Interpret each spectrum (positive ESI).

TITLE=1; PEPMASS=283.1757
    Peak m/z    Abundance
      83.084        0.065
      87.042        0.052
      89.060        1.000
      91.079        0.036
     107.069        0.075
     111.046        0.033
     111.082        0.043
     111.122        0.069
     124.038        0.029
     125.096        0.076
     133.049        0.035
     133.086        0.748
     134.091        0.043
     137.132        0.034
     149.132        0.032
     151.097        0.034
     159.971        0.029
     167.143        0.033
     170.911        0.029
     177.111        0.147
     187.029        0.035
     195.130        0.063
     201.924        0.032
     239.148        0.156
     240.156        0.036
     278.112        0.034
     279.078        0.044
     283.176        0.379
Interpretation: [M+H]+ of C12H26O7; best candidate, uncertain: Hexaethylene glycol, OCCOCCOCCOCCOCCOCCO. A better scan would help confirm this. Confidence 0.54. Eluted at 102 s.
Annotated peaks: 283.176 precursor; 133.086 C6H13O3+ (C6H14O4 lost); 125.096 C8H13O+ (C4H14O6 lost); 111.082 C7H11O+ (C5H16O6 lost); 89.060 C4H9O2+ (C8H18O5 lost)
Candidates for C12H26O7 [M+H]+, with the chance of each: Hexaethylene glycol, OCCOCCOCCOCCOCCOCCO: 54%; COC(COCCOCCOCCOCCO)OC: 4%; not listed: 42%

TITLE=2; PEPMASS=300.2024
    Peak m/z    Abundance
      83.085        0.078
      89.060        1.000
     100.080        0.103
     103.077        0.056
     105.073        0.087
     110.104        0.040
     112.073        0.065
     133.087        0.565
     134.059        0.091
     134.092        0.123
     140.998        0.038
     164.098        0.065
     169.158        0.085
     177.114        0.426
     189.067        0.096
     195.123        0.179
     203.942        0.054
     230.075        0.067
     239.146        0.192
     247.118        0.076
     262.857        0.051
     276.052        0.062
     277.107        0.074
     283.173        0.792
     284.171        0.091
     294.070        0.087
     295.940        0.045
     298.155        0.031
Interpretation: [M+NH4]+ of C12H26O7; best candidate, uncertain: Hexaethylene glycol, OCCOCCOCCOCCOCCOCCO. This ion alone may not settle the call. Confidence 0.54. Eluted at 103 s.
Annotated peaks: 284.171 C11H26NO7+ (CH4 lost); 195.123 C8H19O5+ (C4H11NO2 lost); 133.087 C6H13O3+ (C6H17NO4 lost); 89.060 C4H9O2+; 83.085 C6H11+

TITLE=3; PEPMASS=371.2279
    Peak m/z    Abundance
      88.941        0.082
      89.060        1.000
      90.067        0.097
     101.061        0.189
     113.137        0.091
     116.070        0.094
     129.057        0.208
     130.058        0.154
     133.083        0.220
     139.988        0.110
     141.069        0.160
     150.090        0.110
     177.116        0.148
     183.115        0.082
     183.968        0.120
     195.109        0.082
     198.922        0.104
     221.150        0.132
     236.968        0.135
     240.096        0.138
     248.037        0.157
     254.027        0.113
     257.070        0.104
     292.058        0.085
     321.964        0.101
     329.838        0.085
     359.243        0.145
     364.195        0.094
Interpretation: Tentative composition C16H35O9+. A better scan would help confirm this. Some main peaks are unassigned, so the spectrum may be mixed. Eluted at 128 s.

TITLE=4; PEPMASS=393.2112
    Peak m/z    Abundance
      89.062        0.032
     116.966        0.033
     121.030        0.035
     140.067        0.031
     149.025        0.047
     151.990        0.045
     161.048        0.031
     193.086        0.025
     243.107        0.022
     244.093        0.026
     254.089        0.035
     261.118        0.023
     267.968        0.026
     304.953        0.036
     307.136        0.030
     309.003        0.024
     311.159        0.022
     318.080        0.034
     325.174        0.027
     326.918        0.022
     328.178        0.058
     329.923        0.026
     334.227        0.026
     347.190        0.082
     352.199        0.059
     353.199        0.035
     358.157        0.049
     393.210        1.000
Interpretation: Tentative composition C16H34NaO9+. This ion alone may not settle the call. Eluted at 97 s.

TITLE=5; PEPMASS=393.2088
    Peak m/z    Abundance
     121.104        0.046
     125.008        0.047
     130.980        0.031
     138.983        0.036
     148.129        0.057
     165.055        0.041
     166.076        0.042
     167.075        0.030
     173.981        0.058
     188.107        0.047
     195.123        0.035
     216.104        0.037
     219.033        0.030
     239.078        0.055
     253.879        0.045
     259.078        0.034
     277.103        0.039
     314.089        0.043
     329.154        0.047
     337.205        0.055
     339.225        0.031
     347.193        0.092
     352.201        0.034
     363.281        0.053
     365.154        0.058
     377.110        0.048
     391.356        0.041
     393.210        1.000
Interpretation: Tentative composition C16H34NaO9+. This ion alone may not settle the call. Eluted at 97 s.

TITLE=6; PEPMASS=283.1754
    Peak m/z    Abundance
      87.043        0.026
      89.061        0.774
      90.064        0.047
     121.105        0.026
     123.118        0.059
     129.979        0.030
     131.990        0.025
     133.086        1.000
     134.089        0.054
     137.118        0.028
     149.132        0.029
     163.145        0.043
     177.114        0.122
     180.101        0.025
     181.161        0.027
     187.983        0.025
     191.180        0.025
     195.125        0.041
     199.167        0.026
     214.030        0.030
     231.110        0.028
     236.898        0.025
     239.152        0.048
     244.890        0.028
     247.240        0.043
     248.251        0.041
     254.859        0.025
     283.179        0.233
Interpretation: [M+H]+ of C12H26O7; best candidate, uncertain: Hexaethylene glycol, OCCOCCOCCOCCOCCOCCO. A better scan would help confirm this. Confidence 0.54. Eluted at 104 s.
Annotated peaks: 283.179 precursor; 133.086 C6H13O3+ (C6H14O4 lost); 123.118 C9H15+ (C3H12O7 lost)
Candidates for C12H26O7 [M+H]+, with the chance of each: Hexaethylene glycol, OCCOCCOCCOCCOCCOCCO: 54%; COC(COCCOCCOCCOCCO)OC: 4%; not listed: 42%

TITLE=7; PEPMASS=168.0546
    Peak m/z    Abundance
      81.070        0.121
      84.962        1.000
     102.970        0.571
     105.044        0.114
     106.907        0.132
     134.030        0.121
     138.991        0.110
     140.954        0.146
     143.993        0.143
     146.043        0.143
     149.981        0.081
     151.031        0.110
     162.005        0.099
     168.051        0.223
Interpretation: Small ions: 105.044 C6H5N2+. Eluted at 111 s.

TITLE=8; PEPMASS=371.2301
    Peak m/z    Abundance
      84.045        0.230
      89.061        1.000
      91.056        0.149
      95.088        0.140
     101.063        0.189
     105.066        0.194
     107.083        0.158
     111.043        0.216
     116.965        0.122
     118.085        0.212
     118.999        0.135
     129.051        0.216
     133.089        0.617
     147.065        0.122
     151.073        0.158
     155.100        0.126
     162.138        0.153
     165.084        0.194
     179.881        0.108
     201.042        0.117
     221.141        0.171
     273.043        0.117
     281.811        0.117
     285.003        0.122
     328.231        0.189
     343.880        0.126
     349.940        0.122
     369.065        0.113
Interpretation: The ion is C16H35O9+. A better scan would help confirm this. Some main peaks are unassigned, so the spectrum may be mixed. Eluted at 126 s.

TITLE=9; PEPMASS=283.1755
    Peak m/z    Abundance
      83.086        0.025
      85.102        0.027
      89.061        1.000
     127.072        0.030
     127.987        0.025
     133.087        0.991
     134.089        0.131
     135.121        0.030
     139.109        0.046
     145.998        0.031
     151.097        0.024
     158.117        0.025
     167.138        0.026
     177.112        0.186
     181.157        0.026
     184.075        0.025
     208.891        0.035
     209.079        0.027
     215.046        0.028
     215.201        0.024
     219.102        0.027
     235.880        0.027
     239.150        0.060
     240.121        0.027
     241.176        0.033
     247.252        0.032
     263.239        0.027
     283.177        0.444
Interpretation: [M+H]+ of C12H26O7; best candidate, uncertain: Hexaethylene glycol, OCCOCCOCCOCCOCCOCCO. A better scan would help confirm this. Confidence 0.54. Eluted at 105 s.
Annotated peaks: 283.177 precursor; 239.150 C10H23O6+ (C2H4O lost); 133.087 C6H13O3+ (C6H14O4 lost); 89.061 C4H9O2+ (C8H18O5 lost)
Candidates for C12H26O7 [M+H]+, with the chance of each: Hexaethylene glycol, OCCOCCOCCOCCOCCOCCO: 54%; COC(COCCOCCOCCOCCO)OC: 4%; not listed: 42%

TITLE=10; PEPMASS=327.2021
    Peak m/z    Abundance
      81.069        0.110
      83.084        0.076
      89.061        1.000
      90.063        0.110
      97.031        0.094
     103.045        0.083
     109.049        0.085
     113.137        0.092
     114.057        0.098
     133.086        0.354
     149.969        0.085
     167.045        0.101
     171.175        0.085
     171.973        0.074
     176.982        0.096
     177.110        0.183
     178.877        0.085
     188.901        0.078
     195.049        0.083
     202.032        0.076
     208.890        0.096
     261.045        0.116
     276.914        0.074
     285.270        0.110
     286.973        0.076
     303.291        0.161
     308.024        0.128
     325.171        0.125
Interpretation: [M+H]+ of C14H30O8; best candidate, uncertain: heptaethylene glycol, OCCOCCOCCOCCOCCOCCOCCO. Likely class: Organooxygen compounds. Confidence 0.65. Eluted at 128 s.
Annotated peaks: 171.175 C11H23O+ (C3H8O7 lost); 133.086 C6H13O3+ (C8H18O5 lost); 89.061 C4H9O2+
Candidates for C14H30O8 [M+H]+, with the chance of each: heptaethylene glycol, OCCOCCOCCOCCOCCOCCOCCO: 65%; not listed: 35%

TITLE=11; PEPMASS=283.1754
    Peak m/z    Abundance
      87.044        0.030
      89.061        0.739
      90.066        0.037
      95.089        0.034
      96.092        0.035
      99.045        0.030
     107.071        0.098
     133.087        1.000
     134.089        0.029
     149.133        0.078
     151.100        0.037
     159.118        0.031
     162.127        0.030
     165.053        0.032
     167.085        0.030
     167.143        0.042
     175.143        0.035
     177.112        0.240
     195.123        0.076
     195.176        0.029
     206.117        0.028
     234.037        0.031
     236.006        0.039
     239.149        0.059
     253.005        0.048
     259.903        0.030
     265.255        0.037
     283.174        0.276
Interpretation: [M+H]+ of C12H26O7; best candidate, uncertain: Hexaethylene glycol, OCCOCCOCCOCCOCCOCCO. Likely class: Organooxygen compounds. Confidence 0.68. Eluted at 103 s.
Annotated peaks: 283.174 precursor; 239.149 C10H23O6+ (C2H4O lost); 195.123 C8H19O5+ (C4H8O2 lost); 177.112 C8H17O4+ (C4H10O3 lost); 167.143 C11H19O+ (CH8O6 lost); 149.133 C11H17+ (CH10O7 lost); 133.087 C6H13O3+ (C6H14O4 lost); 107.071 C4H11O3+ (C8H16O4 lost); 89.061 C4H9O2+ (C8H18O5 lost)
Candidates for C12H26O7 [M+H]+, with the chance of each: Hexaethylene glycol, OCCOCCOCCOCCOCCOCCO: 68%; not listed: 32%

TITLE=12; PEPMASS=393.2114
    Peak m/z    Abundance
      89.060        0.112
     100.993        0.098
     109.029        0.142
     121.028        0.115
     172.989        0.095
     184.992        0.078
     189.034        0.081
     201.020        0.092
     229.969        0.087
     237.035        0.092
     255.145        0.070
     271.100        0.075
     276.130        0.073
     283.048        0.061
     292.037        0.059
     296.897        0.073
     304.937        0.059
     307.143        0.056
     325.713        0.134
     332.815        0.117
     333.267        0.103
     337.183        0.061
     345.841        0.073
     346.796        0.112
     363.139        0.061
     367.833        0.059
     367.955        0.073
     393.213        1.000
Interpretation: Tentative composition C16H34NaO9+. This ion alone may not settle the call. Eluted at 98 s.

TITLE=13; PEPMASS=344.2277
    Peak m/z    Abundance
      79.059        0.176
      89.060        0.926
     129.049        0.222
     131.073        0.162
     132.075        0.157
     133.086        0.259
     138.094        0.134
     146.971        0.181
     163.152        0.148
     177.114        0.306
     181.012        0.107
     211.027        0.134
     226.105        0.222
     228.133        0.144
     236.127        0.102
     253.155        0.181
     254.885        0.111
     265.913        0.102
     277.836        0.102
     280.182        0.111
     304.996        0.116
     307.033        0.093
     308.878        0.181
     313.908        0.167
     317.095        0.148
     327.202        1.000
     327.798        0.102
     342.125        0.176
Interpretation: [M+NH4]+ of C14H30O8; best candidate, uncertain: heptaethylene glycol, OCCOCCOCCOCCOCCOCCOCCO. Eluted at 117 s.

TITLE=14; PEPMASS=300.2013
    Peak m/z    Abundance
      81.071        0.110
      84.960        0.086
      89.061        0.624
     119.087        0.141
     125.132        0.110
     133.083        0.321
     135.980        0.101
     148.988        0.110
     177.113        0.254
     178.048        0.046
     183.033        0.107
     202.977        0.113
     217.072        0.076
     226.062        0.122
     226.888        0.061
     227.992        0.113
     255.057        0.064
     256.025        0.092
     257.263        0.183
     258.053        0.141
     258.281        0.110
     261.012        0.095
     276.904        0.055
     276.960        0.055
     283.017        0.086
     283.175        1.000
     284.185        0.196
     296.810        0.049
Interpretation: [M+NH4]+ of C12H26O7; best candidate, uncertain: Hexaethylene glycol, OCCOCCOCCOCCOCCOCCO. Eluted at 100 s.

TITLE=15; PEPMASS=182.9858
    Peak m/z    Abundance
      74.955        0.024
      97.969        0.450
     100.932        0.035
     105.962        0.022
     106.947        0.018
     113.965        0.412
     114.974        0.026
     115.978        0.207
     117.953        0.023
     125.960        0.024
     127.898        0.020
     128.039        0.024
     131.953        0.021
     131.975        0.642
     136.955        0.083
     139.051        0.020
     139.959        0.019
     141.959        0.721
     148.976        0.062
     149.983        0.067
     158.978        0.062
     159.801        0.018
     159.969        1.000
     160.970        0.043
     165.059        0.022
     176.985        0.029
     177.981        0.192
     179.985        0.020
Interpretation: Likely inorganic or metal-containing ion. Confidence 0.80. Eluted at 110 s.

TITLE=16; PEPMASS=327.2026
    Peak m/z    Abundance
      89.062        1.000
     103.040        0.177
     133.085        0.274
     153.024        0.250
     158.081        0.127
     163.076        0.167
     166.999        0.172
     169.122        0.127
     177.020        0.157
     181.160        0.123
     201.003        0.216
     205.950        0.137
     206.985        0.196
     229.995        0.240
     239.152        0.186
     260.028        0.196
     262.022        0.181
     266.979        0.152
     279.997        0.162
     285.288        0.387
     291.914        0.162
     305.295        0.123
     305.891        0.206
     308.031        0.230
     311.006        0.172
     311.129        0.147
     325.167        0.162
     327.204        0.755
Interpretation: Tentative composition C14H31O8+. Some main peaks are unassigned, so the spectrum may be mixed. Eluted at 127 s.

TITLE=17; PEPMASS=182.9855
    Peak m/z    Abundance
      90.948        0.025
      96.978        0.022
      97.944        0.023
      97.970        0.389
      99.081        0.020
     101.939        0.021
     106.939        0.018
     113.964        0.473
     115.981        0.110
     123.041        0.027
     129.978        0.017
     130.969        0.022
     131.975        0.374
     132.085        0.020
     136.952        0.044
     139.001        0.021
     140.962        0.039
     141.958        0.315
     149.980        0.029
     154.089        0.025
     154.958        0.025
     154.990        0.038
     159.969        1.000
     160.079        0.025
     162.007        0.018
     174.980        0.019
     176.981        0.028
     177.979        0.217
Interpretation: Likely inorganic or metal-containing ion. Confidence 0.80. Eluted at 109 s.

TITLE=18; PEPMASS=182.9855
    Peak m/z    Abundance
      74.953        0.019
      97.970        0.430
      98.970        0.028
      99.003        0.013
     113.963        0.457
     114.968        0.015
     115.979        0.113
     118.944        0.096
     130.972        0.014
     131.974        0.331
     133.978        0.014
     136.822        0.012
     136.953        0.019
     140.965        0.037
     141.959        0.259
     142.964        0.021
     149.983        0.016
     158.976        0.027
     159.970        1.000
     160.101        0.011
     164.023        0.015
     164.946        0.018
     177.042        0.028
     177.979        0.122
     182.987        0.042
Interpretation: Likely inorganic or metal-containing ion. Confidence 0.80. Eluted at 108 s.

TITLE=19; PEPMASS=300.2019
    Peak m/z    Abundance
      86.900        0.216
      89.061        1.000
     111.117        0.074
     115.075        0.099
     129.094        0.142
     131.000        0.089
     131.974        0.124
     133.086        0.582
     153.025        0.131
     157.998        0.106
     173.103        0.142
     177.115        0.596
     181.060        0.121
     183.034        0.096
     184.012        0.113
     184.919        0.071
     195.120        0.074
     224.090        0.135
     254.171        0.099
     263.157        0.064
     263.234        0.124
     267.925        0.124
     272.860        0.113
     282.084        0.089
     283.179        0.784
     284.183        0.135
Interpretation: Tentative composition C12H30NO7+. Eluted at 101 s.

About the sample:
Species: Homo sapiens
Acquired on: maXis
Method: maXis QTOF LC-MS
Project: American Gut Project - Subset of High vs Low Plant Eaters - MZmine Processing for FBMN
Keywords: Metabolomics, Feature Based Molecular Networking
